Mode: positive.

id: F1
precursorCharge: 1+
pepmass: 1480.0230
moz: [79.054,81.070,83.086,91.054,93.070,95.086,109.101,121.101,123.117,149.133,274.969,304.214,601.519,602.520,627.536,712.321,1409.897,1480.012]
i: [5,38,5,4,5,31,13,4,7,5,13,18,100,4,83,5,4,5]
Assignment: Tentative composition C83H149O17P2+. Much of the strong signal is not assigned to this ion. RT 573 s. CE 30.

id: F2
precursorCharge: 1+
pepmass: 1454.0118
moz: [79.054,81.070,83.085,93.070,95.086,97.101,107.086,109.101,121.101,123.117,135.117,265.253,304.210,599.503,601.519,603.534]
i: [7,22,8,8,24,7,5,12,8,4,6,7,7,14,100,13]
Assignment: Composition C81H147O17P2+; not identified further. Much of the strong signal is not assigned to this ion. RT 578 s. CE 30.

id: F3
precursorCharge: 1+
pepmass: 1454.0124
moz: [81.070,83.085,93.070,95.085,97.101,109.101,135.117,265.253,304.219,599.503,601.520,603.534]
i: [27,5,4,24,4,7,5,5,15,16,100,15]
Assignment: Composition C81H147O17P2+; not identified further. Much of the strong signal is not assigned to this ion. RT 580 s. CE 30.

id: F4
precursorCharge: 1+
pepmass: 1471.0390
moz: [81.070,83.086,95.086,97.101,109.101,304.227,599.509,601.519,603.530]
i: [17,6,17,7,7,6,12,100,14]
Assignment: Composition C81H150NO17P2+; not identified further. Much of the strong signal is not assigned to this ion. RT 576 s. CE 30.

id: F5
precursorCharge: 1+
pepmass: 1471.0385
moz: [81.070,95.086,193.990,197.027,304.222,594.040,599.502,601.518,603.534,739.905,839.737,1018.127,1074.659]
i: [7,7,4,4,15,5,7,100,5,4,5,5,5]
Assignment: Composition C81H150NO17P2+; not identified further. This scan alone may not settle the call. Much of the strong signal is not assigned to this ion. RT 578 s. CE 30.

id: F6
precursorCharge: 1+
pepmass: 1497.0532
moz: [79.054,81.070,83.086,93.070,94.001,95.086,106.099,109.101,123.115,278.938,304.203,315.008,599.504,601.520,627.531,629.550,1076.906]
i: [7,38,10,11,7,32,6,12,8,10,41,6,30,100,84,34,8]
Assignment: Tentative composition C83H152NO17P2+. Much of the strong signal is not assigned to this ion. RT 577 s. CE 30.

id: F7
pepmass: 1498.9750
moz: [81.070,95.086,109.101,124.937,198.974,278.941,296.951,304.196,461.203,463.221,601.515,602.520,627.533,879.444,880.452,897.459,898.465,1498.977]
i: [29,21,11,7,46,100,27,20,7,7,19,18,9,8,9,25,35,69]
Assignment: Small ions: 109.101 C8H13+, 95.086 C7H11+, 81.070 C6H9+. No confident formula. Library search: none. RT 577 s. CE 30.

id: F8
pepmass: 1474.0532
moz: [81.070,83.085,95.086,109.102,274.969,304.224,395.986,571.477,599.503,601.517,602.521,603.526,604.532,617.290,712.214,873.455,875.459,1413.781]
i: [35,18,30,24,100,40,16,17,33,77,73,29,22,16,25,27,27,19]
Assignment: Small ions: 109.102 C8H13+, 95.086 C7H11+, 83.085 C6H11+, 81.070 C6H9+. No confident formula. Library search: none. RT 574 s. CE 30.

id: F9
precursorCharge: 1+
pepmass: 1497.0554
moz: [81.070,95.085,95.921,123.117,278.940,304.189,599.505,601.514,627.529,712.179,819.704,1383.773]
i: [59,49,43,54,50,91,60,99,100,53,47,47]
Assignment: Tentative composition C83H152NO17P2+. Much of the strong signal is not assigned to this ion. RT 579 s. CE 30.

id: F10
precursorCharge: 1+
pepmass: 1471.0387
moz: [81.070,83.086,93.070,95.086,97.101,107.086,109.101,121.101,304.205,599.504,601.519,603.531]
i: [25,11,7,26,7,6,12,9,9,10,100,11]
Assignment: Composition C81H150NO17P2+; not identified further. Much of the strong signal is not assigned to this ion. RT 574 s. CE 30.

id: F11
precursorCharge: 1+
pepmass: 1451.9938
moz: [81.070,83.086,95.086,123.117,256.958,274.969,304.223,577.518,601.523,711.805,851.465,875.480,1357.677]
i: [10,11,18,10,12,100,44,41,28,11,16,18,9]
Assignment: Tentatively the lipid CL 70:4 (C79H146O17P2, [M+Na]+). Another ion of the same compound would help confirm this. (p = 0.66). RT 590 s. CE 30.
Peak formulas, by exact mass: 274.969: C3H10NaO9P2+; 256.958: C3H8NaO8P2+; 123.117: C9H15+; 95.086: C7H11+; 83.086: C6H11+; 81.070: C6H9+

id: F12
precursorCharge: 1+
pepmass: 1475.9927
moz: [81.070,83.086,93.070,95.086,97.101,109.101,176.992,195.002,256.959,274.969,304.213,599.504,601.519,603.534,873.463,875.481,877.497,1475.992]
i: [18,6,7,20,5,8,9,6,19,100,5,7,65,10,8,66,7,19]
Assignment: Tentative composition C81H146NaO17P2+. Likely class: Glycerophospholipids. (p = 0.71). RT 576 s. CE 30.
Peak formulas, by exact mass: 1475.992: C81H146NaO17P2+ (precursor); 274.969: C3H10NaO9P2+; 256.959: C3H8NaO8P2+; 195.002: C3H9NaO6P+; 176.992: C3H7NaO5P+; 109.101: C8H13+; 97.101: C7H13+; 95.086: C7H11+; 93.070: C7H9+; 83.086: C6H11+; 81.070: C6H9+

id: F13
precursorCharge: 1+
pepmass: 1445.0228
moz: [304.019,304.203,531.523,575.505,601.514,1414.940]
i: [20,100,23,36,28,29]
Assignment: Tentative composition C79H148NO17P2+. (p = 0.74). RT 575 s. CE 30.
Peak formulas, by exact mass: 304.203: C15H31NO3P+; 304.019: C3H16NO11P2+

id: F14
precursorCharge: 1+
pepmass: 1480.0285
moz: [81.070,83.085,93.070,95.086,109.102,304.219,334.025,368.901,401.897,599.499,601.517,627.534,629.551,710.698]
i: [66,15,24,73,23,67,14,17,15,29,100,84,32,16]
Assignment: Tentative composition C83H149O17P2+. Much of the strong signal is not assigned to this ion. RT 581 s. CE 30.

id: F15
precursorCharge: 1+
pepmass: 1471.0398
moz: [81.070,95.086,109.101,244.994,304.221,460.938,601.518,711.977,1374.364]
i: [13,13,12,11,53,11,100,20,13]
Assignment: Composition C81H150NO17P2+; not identified further. This scan alone may not settle the call. Much of the strong signal is not assigned to this ion. RT 581 s. CE 30.

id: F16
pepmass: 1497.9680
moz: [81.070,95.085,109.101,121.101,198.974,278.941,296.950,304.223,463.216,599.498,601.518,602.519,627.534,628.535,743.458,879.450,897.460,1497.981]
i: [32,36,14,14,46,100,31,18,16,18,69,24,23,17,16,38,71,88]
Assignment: Small ions: 121.101 C9H13+, 109.101 C8H13+, 95.085 C7H11+, 81.070 C6H9+. No confident formula. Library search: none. The spectrum may be mixed. RT 577 s. CE 30.

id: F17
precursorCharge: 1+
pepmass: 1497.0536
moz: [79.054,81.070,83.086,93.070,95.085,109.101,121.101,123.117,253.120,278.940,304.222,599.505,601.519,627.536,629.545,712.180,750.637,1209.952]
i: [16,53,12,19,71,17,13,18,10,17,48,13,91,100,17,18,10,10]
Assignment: Tentative composition C83H152NO17P2+. RT 575 s. CE 30.

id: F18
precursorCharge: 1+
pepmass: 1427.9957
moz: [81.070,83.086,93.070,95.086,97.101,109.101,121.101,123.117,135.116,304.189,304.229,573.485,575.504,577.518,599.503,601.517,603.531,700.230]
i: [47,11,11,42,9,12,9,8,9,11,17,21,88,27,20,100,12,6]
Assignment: Composition C79H145O17P2+; not identified further. Much of the strong signal is not assigned to this ion. RT 574 s. CE 30.

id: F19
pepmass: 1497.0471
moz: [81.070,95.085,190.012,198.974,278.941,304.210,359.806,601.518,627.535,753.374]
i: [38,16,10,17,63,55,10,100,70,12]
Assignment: Tentative composition C83H152NO17P2+. Much of the strong signal is not assigned to this ion. RT 573 s. CE 30.

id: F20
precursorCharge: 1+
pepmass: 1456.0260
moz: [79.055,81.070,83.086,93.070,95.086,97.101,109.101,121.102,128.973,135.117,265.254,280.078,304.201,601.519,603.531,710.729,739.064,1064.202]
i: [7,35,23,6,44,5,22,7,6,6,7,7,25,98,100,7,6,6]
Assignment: Composition C81H149O17P2+; not identified further. Much of the strong signal is not assigned to this ion. RT 590 s. CE 30.

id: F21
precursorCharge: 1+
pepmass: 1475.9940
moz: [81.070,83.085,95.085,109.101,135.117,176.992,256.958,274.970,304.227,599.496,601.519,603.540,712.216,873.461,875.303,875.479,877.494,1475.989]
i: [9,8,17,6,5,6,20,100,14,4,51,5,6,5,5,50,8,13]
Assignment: Tentatively the lipid CL 72:6 (C81H146O17P2, [M+Na]+). (p = 0.58). RT 580 s. CE 30.
Peak formulas, by exact mass: 1475.989: C81H146NaO17P2+ (precursor); 274.970: C3H10NaO9P2+; 256.958: C3H8NaO8P2+; 176.992: C3H7NaO5P+; 135.117: C10H15+; 109.101: C8H13+; 95.085: C7H11+; 83.085: C6H11+; 81.070: C6H9+

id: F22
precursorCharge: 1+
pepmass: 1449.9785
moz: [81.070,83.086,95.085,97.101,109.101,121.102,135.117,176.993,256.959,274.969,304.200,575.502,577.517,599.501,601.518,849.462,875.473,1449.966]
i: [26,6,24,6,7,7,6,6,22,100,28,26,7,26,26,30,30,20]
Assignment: Tentative composition C79H144NaO17P2+. (p = 0.51). RT 574 s. CE 30.
Peak formulas, by exact mass: 1449.966: C79H144NaO17P2+ (precursor); 274.969: C3H10NaO9P2+; 256.959: C3H8NaO8P2+; 176.993: C3H7NaO5P+; 135.117: C10H15+; 121.102: C9H13+; 109.101: C8H13+; 97.101: C7H13+; 95.085: C7H11+; 83.086: C6H11+; 81.070: C6H9+

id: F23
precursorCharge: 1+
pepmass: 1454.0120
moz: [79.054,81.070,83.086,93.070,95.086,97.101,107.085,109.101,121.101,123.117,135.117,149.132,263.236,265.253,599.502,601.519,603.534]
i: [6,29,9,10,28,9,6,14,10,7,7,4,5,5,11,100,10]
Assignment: Composition C81H147O17P2+; not identified further. Much of the strong signal is not assigned to this ion. RT 575 s. CE 30.

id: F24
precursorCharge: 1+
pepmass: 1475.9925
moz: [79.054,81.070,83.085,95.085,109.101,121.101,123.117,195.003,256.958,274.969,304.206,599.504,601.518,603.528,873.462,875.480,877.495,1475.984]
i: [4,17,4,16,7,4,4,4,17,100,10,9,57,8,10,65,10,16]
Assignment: Tentatively the lipid CL 72:6 (C81H146O17P2, [M+Na]+). (p = 0.58). RT 578 s. CE 30.
Peak formulas, by exact mass: 1475.984: C81H146NaO17P2+ (precursor); 274.969: C3H10NaO9P2+; 256.958: C3H8NaO8P2+; 195.003: C3H9NaO6P+; 123.117: C9H15+; 121.101: C9H13+; 109.101: C8H13+; 95.085: C7H11+; 83.085: C6H11+; 81.070: C6H9+; 79.054: C6H7+

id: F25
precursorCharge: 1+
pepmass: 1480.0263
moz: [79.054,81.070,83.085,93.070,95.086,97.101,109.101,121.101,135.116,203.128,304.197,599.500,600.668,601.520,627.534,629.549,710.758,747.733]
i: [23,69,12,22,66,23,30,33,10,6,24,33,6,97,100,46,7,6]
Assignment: Tentative composition C83H149O17P2+. RT 578 s. CE 30.

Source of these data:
Species: Homo sapiens
Mass spectrometer: Thermo Q Exactive HF hybrid Orbitrap
Sample metadata: mass range: highmz; time: 6 days; method: reversed phase C18, positive mode; material: iPSC-derived cardiomyocytes; genotype: HADHA knockout; treatment: fatty acid supplementation
Data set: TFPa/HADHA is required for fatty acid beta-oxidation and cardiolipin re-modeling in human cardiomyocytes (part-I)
